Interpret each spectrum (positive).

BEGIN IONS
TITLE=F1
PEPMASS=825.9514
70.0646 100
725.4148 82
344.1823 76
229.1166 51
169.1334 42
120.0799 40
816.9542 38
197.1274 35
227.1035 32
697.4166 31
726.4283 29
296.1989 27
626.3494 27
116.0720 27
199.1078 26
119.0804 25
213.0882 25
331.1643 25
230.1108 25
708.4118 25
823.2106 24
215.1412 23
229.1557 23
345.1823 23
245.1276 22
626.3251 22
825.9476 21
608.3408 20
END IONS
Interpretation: Small ions: 70.0646 C4H8N+. Often a marker: 70.0646 (proline immonium); isomers are possible. Formula: undetermined. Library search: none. Observed at 631 s.

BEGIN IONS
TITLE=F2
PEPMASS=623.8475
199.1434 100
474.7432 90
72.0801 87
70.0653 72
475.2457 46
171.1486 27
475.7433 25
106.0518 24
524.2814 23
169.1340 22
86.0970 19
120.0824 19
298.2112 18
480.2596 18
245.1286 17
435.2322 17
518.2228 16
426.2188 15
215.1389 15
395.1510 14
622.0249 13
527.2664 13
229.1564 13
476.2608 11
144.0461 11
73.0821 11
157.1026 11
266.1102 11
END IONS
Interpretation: Small ions: 169.1340 C9H17N2O+, 86.0970 C5H12N+, 72.0801 C4H10N+, 70.0653 C4H8N+. Often a marker: 86.0970 (leucine or isoleucine immonium), 70.0653 (proline immonium); isomers are possible. Formula: undetermined. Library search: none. Observed at 631 s.

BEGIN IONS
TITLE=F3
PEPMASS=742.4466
70.0643 100 C4H8N+
127.0873 36 C6H11N2O+
86.0966 34 C5H12N+
72.0803 31 C4H10N+
625.3697 29 C33H49N6O6+
441.3057 28
742.4471 21 C38H60N7O8+ precursor
155.0812 20 C7H11N2O2+
229.1531 18
597.3740 18
399.2025 17
71.0683 13
183.1499 12 C10H19N2O+
324.2290 12 C17H30N3O3+
512.2905 11 C29H40N2O6+•
211.1444 11 C11H19N2O2+
217.1357 10
473.2733 9 C20H37N6O7+
484.2892 8
256.1497 7 C8H22N3O6+
184.1537 7
722.3213 7
231.1715 7 C11H23N2O3+
244.1287 7 C10H18N3O4+
668.3420 7
286.0762 7
276.1132 7 C17H14N3O+
303.1508 7 C8H23N4O8+
END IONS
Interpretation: Tentatively CCC(C)C(NC(=O)C(NC(=O)C1CCCN1C(=O)C(Cc1ccccc1)NC(=O)C1CCCN1C(=O)CN)C(C)CC)C(=O)NC(C(=O)O)C(C)C or a related isomer (C38H59N7O8, [M+H]+). A better scan would help confirm this. Confidence 0.50. Observed at 631 s.
Structure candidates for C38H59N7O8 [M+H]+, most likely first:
CCC(C)C(NC(=O)C(NC(=O)C1CCCN1C(=O)C(Cc1ccccc1)NC(=O)C1CCCN1C(=O)CN)C(C)CC)C(=O)NC(C(=O)O)C(C)C: 0.35
CCC(C)C(NC(=O)C1CCCN1C(=O)C(Cc1ccccc1)NC(=O)C1CCCN1C(=O)CN)C(=O)NC(CC(C)C)C(=O)NC(C(=O)O)C(C)C: 0.09
not listed: 0.56

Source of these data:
Species: Pseudomonas aeruginosa
Mass spectrometer: timsTOF Pro
Study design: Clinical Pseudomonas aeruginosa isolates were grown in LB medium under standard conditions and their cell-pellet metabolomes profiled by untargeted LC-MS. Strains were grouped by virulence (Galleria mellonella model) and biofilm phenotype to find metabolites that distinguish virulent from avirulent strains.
Extract: methanol
Time: grown to OD600 about 2
Method: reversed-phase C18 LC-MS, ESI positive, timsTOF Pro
Material: bacterial cell pellet
Medium: LB medium
Strain: isolate ZG8038581181
Title: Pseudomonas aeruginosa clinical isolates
